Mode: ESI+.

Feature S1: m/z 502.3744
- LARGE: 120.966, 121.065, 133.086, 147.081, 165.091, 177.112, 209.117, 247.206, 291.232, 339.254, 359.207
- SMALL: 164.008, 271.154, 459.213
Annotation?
[M+NH4]+ of C27H48O7; a weak lead is CCCCCCCCCc1ccc(OCCOCCOCCOCCOCCOCCO)cc1 or something close to it. Class: Benzene and substituted derivatives. RT = 18.4 min.
Fragment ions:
  m/z 121.065 C8H9O+
  m/z 147.081 C10H11O+
  m/z 165.091 C10H13O2+
  m/z 209.117 C12H17O3+
  m/z 247.206 C17H27O+
  m/z 271.154 C14H23O5+
  m/z 339.254 C20H35O4+
  m/z 359.207 C18H31O7+
Possible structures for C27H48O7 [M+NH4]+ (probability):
  CCCCCCCCCc1ccc(OCCOCCOCCOCCOCCOCCO)cc1: 0.28
  CCCCCCC(C)(C)c1ccc(OCCOCCOCCOCCOCCOCCO)cc1: 0.28
  CCC(C)CCC(CC)c1ccc(OCCOCCOCCOCCOCCOCCO)cc1: 0.04
  other: 0.40

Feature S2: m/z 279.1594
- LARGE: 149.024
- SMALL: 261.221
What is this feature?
C16H23O4+; most likely C16H22O4 as [M+H]+. No structure assigned. Class: Benzene and substituted derivatives. RT = 18.4 min.
Fragment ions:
  m/z 149.024 C8H5O3+
Possible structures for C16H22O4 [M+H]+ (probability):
  Dibutyl phthalate, CCCCOC(=O)c1ccccc1C(=O)OCCCC: 0.30
  Diisobutyl phthalate, CC(C)COC(=O)c1ccccc1C(=O)OCC(C)C: 0.07
  MEHP, CCCCC(CC)COC(=O)c1ccccc1C(=O)O: 0.05
  other: 0.58

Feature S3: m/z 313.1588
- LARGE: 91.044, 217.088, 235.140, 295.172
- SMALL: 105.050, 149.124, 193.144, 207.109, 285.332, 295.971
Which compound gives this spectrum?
The ion is C23H21O+. This scan alone may not settle the call. Much of the strong signal is not assigned to this ion. RT = 18.6 min

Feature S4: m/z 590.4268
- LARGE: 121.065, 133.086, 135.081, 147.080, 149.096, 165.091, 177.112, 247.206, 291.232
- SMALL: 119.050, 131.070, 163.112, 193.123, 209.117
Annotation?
[M+NH4]+ of C31H56O9; a weak lead is CCCCCCCCCc1ccc(OCCOCCOCCOCCOCCOCCOCCOCCO)cc1 or something close to it. RT = 18.7 min.
Fragment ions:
  m/z 121.065 C8H9O+
  m/z 135.081 C9H11O+
  m/z 147.080 C10H11O+
  m/z 149.096 C10H13O+
  m/z 163.112 C11H15O+
  m/z 165.091 C10H13O2+
  m/z 209.117 C12H17O3+
  m/z 247.206 C17H27O+
  m/z 291.232 C19H31O2+
Possible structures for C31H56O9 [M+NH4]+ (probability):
  CCCCCCCCCc1ccc(OCCOCCOCCOCCOCCOCCOCCOCCO)cc1: 0.29
  CCC(C)CCC(CC)c1ccc(OCCOCCOCCOCCOCCOCCOCCOCCO)cc1: 0.04
  CCCCCCC(C)(C)c1ccc(OCCOCCOCCOCCOCCOCCOCCOCCO)cc1: 0.04
  CCCCC(CCCC)c1ccc(OCCOCCOCCOCCOCCOCCOCCOCCO)cc1: 0.03
  other: 0.60

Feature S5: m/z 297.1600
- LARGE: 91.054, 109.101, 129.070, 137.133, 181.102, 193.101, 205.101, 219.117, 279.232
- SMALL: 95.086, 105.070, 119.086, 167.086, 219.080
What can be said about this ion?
Ion formula probably C18H21N2O2+. This scan alone may not settle the call. RT = 18.7 min.
Fragment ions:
  m/z 91.054 C7H7+
  m/z 95.086 C7H11+
  m/z 105.070 C8H9+
  m/z 109.101 C8H13+
  m/z 119.086 C9H11+
  m/z 129.070 C10H9+
  m/z 137.133 C10H17+
  m/z 167.086 C13H11+
  m/z 181.102 C14H13+
  m/z 193.101 C15H13+
  m/z 205.101 C16H13+
  m/z 219.080 C16H11O+
  m/z 219.117 C17H15+

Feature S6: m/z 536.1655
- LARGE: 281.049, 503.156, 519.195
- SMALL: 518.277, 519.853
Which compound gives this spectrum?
Likely siloxane background ion. This scan alone may not settle the call. RT = 18.8 min

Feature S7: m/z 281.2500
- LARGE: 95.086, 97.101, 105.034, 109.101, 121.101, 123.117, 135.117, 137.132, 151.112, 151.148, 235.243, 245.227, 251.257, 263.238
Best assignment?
Formula: undetermined. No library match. RT = 18.9 min

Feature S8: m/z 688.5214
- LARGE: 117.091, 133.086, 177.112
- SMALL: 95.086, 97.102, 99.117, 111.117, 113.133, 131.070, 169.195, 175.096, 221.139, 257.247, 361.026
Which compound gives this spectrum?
[M+NH4]+ of C34H70O12; a weak lead is CCCCCCCCCCCCOCCOCCOCCOCCOCCOCCOCCOCCOCCOCCOCCO or something close to it. Class: Organooxygen compounds. RT = 18.9 min.
Fragment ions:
  m/z 97.102 C7H13+
  m/z 111.117 C8H15+
  m/z 117.091 C6H13O2+
  m/z 131.070 C6H11O3+
  m/z 133.086 C6H13O3+
  m/z 177.112 C8H17O4+
Possible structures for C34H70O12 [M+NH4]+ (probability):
  CCCCCCCCCCCCOCCOCCOCCOCCOCCOCCOCCOCCOCCOCCOCCO: 0.69
  other: 0.31

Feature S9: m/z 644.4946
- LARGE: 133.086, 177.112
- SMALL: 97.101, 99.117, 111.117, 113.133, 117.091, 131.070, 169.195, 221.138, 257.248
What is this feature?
[M+NH4]+ of C32H66O11; a weak lead is CCCCCCCCCCCCOCCOCCOCCOCCOCCOCCOCCOCCOCCOCCO or something close to it. Class: Organooxygen compounds. RT = 19.2 min.
Fragment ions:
  m/z 111.117 C8H15+
  m/z 117.091 C6H13O2+
  m/z 133.086 C6H13O3+
  m/z 177.112 C8H17O4+
  m/z 257.248 C16H33O2+
Possible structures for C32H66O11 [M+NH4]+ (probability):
  CCCCCCCCCCCCOCCOCCOCCOCCOCCOCCOCCOCCOCCOCCO: 0.70
  other: 0.30

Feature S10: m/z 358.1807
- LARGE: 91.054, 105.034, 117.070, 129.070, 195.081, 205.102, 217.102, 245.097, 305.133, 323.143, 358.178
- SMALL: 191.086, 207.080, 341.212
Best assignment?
Ion formula probably C24H24NO2+. RT = 19.4 min.
Fragment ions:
  m/z 91.054 C7H7+
  m/z 105.034 C7H5O+
  m/z 117.070 C9H9+
  m/z 129.070 C10H9+
  m/z 191.086 C15H11+
  m/z 195.081 C14H11O+
  m/z 205.102 C16H13+
  m/z 207.080 C15H11O+
  m/z 217.102 C17H13+
  m/z 245.097 C18H13O+
  m/z 305.133 C24H17+
  m/z 323.143 C24H19O+
  m/z 358.178 precursor

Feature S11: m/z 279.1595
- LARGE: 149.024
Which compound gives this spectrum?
C16H23O4+; most likely C16H22O4 as [M+H]+. No structure assigned. Class: Benzene and substituted derivatives. RT = 19.5 min.
Fragment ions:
  m/z 149.024 C8H5O3+
Possible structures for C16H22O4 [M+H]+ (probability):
  Dibutyl phthalate, CCCCOC(=O)c1ccccc1C(=O)OCCCC: 0.30
  Diisobutyl phthalate, CC(C)COC(=O)c1ccccc1C(=O)OCC(C)C: 0.07
  MEHP, CCCCC(CC)COC(=O)c1ccccc1C(=O)O: 0.05
  other: 0.58

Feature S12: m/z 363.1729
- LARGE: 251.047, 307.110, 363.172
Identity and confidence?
Ion formula probably C20H28O4P+. Class: Organic phosphoric acids and derivatives. This scan alone may not settle the call. RT = 19.8 min.
Fragment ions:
  m/z 251.047 C12H12O4P+
  m/z 307.110 C16H20O4P+
  m/z 363.172 precursor
Possible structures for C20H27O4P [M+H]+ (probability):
  bis(4-tert-butylphenyl) hydrogen phosphate, CC(C)(C)c1ccc(OP(=O)(O)Oc2ccc(C(C)(C)C)cc2)cc1: 0.18
  bis(2-tert-butylphenyl) hydrogen phosphate, CC(C)(C)c1ccccc1OP(=O)(O)Oc1ccccc1C(C)(C)C: 0.05
  other: 0.77

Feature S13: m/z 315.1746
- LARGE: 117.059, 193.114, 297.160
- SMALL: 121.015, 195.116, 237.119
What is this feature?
Ion formula probably C23H23O+. This scan alone may not settle the call. Much of the strong signal is not assigned to this ion. RT = 20.0 min

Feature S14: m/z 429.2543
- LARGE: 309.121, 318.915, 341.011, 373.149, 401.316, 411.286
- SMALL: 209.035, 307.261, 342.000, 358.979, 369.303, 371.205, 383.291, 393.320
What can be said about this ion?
Probably not a sample metabolite as such: magnesium adduct ion, MgC15H39N3O9+. This scan alone may not settle the call. RT = 20.2 min

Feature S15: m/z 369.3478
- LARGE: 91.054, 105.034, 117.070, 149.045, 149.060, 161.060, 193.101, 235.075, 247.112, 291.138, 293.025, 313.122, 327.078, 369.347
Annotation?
Small ions: 117.070 C9H9+, 91.054 C7H7+. Formula: undetermined. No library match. RT = 20.4 min

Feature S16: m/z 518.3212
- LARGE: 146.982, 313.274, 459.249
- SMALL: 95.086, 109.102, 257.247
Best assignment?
A weak lead: LPC 16:0, C24H50NO7P, [M+Na]+. RT = 20.4 min.
Fragment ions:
  m/z 146.982 C2H5NaO4P+
  m/z 257.247 C16H33O2+
  m/z 313.274 C19H37O3+
  m/z 459.249 C21H41NaO7P+

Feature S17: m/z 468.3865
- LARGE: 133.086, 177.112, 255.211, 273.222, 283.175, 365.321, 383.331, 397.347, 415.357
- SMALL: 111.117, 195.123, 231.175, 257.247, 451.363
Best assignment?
Ion formula probably C24H54NO7+. This scan alone may not settle the call. Much of the strong signal is not assigned to this ion. RT = 20.5 min

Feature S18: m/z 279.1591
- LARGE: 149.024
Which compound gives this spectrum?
C16H23O4+; most likely C16H22O4 as [M+H]+. No structure assigned. Class: Benzene and substituted derivatives. RT = 20.6 min.
Fragment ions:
  m/z 149.024 C8H5O3+
Possible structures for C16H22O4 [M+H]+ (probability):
  Dibutyl phthalate, CCCCOC(=O)c1ccccc1C(=O)OCCCC: 0.30
  Diisobutyl phthalate, CC(C)COC(=O)c1ccccc1C(=O)OCC(C)C: 0.05
  Octyl hydrogen phthalate, CCCCCCCCOC(=O)c1ccccc1C(=O)O: 0.05
  other: 0.60

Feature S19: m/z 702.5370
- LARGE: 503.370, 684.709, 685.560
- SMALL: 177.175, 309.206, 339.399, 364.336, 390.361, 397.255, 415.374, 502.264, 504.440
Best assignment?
The ion is C35H76NO12+. This scan alone may not settle the call. RT = 20.8 min

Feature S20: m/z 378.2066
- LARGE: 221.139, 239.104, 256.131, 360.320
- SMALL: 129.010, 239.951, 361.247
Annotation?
Ion formula probably C24H28NO3+. This scan alone may not settle the call. RT = 20.8 min

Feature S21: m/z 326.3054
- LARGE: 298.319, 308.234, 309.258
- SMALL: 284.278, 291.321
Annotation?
The ion is C20H40NO2+. This scan alone may not settle the call. Much of the strong signal is not assigned to this ion. RT = 21.3 min

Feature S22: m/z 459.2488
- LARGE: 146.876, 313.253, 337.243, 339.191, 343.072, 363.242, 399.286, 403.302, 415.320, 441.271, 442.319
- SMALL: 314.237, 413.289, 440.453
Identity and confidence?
Ion formula probably C21H41NaO7P+. This scan alone may not settle the call. RT = 21.3 min

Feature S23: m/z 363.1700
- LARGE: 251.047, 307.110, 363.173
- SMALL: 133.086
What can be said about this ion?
C20H28O4P+; most likely C20H27O4P as [M+H]+. No structure assigned. Class: Organic phosphoric acids and derivatives. RT = 21.4 min.
Fragment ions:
  m/z 251.047 C12H12O4P+
  m/z 307.110 C16H20O4P+
  m/z 363.173 precursor
Possible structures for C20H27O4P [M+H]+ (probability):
  bis(4-tert-butylphenyl) hydrogen phosphate, CC(C)(C)c1ccc(OP(=O)(O)Oc2ccc(C(C)(C)C)cc2)cc1: 0.28
  bis(2-tert-butylphenyl) hydrogen phosphate, CC(C)(C)c1ccccc1OP(=O)(O)Oc1ccccc1C(C)(C)C: 0.08
  other: 0.64

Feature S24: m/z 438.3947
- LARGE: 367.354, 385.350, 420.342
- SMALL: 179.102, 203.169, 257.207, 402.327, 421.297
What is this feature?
Ion formula probably C27H52NO3+. This scan alone may not settle the call. RT = 21.5 min

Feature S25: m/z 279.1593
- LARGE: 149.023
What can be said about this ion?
C16H23O4+; most likely C16H22O4 as [M+H]+. No structure assigned. Class: Benzene and substituted derivatives. RT = 21.7 min.
Fragment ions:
  m/z 149.023 C8H5O3+
Possible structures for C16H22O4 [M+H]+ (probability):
  Dibutyl phthalate, CCCCOC(=O)c1ccccc1C(=O)OCCCC: 0.30
  Diisobutyl phthalate, CC(C)COC(=O)c1ccccc1C(=O)OCC(C)C: 0.07
  MEHP, CCCCC(CC)COC(=O)c1ccccc1C(=O)O: 0.05
  other: 0.58

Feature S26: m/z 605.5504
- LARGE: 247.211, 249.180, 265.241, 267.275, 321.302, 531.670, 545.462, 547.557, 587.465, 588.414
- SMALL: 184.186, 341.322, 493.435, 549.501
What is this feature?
The ion is C39H73O4+. This scan alone may not settle the call. RT = 21.8 min

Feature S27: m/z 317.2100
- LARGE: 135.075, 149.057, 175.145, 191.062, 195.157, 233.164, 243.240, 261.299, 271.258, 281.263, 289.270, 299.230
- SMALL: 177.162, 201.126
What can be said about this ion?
The ion is C20H29O3+. This scan alone may not settle the call. Much of the strong signal is not assigned to this ion. RT = 21.9 min

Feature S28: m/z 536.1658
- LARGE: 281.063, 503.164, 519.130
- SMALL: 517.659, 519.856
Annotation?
Likely siloxane background ion. This scan alone may not settle the call. RT = 22.1 min

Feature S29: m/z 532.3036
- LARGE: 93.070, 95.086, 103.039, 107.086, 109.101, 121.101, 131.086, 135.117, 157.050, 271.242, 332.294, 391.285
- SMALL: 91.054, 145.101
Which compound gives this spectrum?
C26H47NO8P+; most likely C26H46NO8P as [M+H]+. No structure assigned. Class: Glycerophospholipids. RT = 22.3 min.
Fragment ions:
  m/z 91.054 C7H7+
  m/z 93.070 C7H9+
  m/z 95.086 C7H11+
  m/z 103.039 C4H7O3+
  m/z 107.086 C8H11+
  m/z 109.101 C8H13+
  m/z 121.101 C9H13+
  m/z 131.086 C10H11+
  m/z 135.117 C10H15+
  m/z 145.101 C11H13+
  m/z 157.050 C7H9O4+
  m/z 271.242 C20H31+
  m/z 332.294 C22H38NO+
  m/z 391.285 C24H39O4+

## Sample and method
Source: Homo sapiens
MS platform: LTQ Orbitrap Velos
Preparation in this study: MPLEx chloroform/methanol extraction of cells; lipid (organic) phase dried and analysed by reversed-phase LC-MS/MS on LTQ Orbitrap Velos, positive mode, HSS T3 column.
Method: lipidomics, positive mode, LC-MS/MS, LTQ Orbitrap Velos
Material: primary human airway epithelial cells
Extract: MPLEx chloroform/methanol, lipid phase
Treatment: mock infection
Time: 0 h
Study: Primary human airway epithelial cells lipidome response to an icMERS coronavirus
